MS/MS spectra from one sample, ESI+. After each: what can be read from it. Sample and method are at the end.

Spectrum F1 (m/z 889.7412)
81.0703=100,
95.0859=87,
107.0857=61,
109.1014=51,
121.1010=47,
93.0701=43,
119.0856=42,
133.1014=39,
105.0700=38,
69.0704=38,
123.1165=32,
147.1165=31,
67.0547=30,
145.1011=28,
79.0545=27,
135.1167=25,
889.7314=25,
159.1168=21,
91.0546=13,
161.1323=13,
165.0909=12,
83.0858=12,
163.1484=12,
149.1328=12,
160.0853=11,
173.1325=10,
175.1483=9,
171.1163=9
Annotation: By mass alone: 173.1325 C13H17+, 163.1484 C12H19+, 161.1323 C12H17+, 159.1168 C12H15+, 149.1328 C11H17+, 147.1165 C11H15+, 145.1011 C11H13+, 135.1167 C10H15+, 133.1014 C10H13+, 123.1165 C9H15+, 121.1010 C9H13+, 119.0856 C9H11+, 109.1014 C8H13+, 107.0857 C8H11+, 105.0700 C8H9+, 95.0859 C7H11+, 93.0701 C7H9+, 91.0546 C7H7+, 83.0858 C6H11+, 81.0703 C6H9+, 79.0545 C6H7+, 69.0704 C5H9+, 67.0547 C5H7+. Retention time: 50 s.

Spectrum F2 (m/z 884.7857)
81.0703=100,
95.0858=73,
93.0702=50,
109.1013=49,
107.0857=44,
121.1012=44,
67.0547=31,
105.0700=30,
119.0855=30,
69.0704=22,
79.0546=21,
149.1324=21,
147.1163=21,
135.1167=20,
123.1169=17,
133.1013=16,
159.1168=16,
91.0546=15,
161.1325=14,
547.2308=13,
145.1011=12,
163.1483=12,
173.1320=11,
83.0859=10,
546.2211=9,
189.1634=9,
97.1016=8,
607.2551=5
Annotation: By mass alone: 163.1483 C12H19+, 161.1325 C12H17+, 159.1168 C12H15+, 149.1324 C11H17+, 145.1011 C11H13+, 135.1167 C10H15+, 133.1013 C10H13+, 123.1169 C9H15+, 121.1012 C9H13+, 119.0855 C9H11+, 109.1013 C8H13+, 107.0857 C8H11+, 105.0700 C8H9+, 97.1016 C7H13+, 95.0858 C7H11+, 93.0702 C7H9+, 91.0546 C7H7+, 83.0859 C6H11+, 81.0703 C6H9+, 79.0546 C6H7+, 69.0704 C5H9+, 67.0547 C5H7+. Retention time: 50 s.

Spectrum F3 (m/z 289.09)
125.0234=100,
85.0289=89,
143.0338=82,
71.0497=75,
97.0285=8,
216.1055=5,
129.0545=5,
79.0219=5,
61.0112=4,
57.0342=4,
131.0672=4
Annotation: By mass alone: 129.0545 C6H9O3+, 125.0234 C6H5O3+, 97.0285 C5H5O2+, 85.0289 C4H5O2+, 71.0497 C4H7O+. Retention time: 55 s.

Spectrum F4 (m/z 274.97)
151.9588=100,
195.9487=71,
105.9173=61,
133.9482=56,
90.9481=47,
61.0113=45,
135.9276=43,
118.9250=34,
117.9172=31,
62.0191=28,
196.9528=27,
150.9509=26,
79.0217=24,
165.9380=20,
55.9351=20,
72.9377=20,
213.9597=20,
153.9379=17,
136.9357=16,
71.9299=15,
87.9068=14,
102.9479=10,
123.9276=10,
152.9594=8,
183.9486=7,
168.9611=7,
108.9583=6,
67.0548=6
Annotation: Reads as inorganic or metal-containing ion. (p = 0.65). Retention time: 56 s.

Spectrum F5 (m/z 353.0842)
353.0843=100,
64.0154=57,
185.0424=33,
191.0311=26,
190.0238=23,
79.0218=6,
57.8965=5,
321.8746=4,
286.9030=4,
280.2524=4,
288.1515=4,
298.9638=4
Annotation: Not annotated. Retention time: 64 s.

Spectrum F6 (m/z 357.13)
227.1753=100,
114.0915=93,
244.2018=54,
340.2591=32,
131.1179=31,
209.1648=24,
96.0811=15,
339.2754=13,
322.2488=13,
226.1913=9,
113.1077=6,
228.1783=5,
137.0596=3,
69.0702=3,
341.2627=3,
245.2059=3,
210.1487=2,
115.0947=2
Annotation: By mass alone: 131.1179 C6H15N2O+, 114.0915 C6H12NO+, 113.1077 C6H13N2+, 96.0811 C6H10N+. Retention time: 67 s.

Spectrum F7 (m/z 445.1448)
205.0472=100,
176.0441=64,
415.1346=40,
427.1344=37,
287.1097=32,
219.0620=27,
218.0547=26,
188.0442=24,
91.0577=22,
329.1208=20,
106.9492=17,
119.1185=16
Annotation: By mass alone: 119.1185 C5H15N2O+. Retention time: 75 s.

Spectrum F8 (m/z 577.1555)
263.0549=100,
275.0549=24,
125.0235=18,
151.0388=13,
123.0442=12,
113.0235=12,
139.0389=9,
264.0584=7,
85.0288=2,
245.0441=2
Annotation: By mass alone: 151.0388 C8H7O3+, 139.0389 C7H7O3+, 125.0235 C6H5O3+, 123.0442 C7H7O2+, 113.0235 C5H5O3+. Retention time: 75 s.

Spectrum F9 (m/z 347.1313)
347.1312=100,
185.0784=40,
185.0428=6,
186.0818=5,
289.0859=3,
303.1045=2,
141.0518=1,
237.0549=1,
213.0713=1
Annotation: No confident match or formula. Retention time: 76 s.

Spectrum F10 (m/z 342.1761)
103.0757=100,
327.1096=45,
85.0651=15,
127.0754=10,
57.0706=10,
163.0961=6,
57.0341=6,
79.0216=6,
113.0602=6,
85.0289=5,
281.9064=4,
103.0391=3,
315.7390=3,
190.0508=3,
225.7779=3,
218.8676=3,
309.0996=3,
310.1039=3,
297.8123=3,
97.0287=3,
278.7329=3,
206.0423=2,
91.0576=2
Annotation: By mass alone: 127.0754 C7H11O2+, 113.0602 C6H9O2+, 103.0757 C5H11O2+, 85.0651 C5H9O+, 85.0289 C4H5O2+, 57.0341 C3H5O+. Retention time: 79 s.

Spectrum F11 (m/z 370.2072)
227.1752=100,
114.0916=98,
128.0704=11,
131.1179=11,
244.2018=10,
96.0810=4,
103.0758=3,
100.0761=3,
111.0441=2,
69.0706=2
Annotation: By mass alone: 131.1179 C6H15N2O+, 128.0704 C6H10NO2+, 114.0916 C6H12NO+. Retention time: 80 s.

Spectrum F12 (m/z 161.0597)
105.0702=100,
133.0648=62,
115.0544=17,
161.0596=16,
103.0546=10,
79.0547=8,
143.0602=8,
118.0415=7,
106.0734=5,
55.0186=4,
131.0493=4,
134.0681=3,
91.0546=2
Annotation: By mass alone: 115.0544 C9H7+, 105.0702 C8H9+, 103.0546 C8H7+, 79.0547 C6H7+. Retention time: 80 s.

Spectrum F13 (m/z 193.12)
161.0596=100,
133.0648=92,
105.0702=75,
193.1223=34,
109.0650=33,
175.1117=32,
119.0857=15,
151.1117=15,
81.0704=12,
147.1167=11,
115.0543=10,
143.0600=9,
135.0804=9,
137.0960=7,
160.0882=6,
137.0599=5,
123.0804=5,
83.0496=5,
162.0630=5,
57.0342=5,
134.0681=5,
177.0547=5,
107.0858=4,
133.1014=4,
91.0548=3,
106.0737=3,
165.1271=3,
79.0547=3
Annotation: By mass alone: 151.1117 C10H15O+, 137.0960 C9H13O+, 135.0804 C9H11O+, 123.0804 C8H11O+, 119.0857 C9H11+, 83.0496 C5H7O+, 81.0704 C6H9+. Retention time: 81 s.

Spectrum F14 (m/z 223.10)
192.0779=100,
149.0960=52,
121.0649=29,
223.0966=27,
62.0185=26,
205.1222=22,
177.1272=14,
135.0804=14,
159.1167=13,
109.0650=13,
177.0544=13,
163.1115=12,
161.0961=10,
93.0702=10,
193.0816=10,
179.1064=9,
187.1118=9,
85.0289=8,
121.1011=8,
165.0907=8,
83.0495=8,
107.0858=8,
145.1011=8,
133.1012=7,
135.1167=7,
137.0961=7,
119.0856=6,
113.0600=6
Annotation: By mass alone: 159.1167 C12H15+, 145.1011 C11H13+, 135.1167 C10H15+, 133.1012 C10H13+, 121.1011 C9H13+, 119.0856 C9H11+, 107.0858 C8H11+, 93.0702 C7H9+. Retention time: 81 s.

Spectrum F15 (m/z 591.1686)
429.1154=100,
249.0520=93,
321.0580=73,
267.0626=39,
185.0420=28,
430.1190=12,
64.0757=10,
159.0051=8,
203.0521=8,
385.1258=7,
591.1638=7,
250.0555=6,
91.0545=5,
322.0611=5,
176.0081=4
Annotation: By mass alone: 91.0545 C7H7+. Retention time: 83 s.

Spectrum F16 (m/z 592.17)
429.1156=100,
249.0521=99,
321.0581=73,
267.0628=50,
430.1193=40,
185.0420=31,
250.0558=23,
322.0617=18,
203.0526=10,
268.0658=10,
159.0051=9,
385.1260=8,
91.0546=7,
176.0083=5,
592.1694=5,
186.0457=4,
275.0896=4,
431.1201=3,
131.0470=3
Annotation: C26H32NaO14+; most likely C26H32O14 as [M+Na]+. No structure assigned. The selected precursor is its M+1 isotope peak. (p = 0.80). Retention time: 83 s.

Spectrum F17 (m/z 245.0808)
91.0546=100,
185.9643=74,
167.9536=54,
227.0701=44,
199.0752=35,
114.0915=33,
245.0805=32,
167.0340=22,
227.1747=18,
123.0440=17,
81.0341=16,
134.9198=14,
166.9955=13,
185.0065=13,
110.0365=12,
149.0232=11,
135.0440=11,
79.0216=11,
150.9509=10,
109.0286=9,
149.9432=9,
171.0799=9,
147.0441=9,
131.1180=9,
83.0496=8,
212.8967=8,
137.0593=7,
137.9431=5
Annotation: By mass alone: 149.0232 C8H5O3+, 123.0440 C7H7O2+, 114.0915 C6H12NO+, 109.0286 C6H5O2+, 91.0546 C7H7+, 83.0496 C5H7O+, 81.0341 C5H5O+. Retention time: 84 s.

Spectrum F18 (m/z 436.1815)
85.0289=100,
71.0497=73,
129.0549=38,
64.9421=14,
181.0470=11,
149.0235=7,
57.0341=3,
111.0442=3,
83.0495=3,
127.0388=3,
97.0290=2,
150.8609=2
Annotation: By mass alone: 129.0549 C6H9O3+, 85.0289 C4H5O2+, 71.0497 C4H7O+. Retention time: 85 s.

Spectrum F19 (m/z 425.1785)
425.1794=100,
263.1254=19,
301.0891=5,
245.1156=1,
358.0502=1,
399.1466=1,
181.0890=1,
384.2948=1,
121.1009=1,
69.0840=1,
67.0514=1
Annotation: Not annotated. Retention time: 85 s.

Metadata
Source: Euphorbiaceae
MS platform: Q-Exactive Plus
Preparation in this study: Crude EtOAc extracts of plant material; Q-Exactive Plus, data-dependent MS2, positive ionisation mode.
Material: plant crude extract
Method: Q-Exactive Plus, ddMS2, positive mode
Setting: New Caledonia
Extract: ethyl acetate
Data set: New Caledonian Euphorbiaceae part1
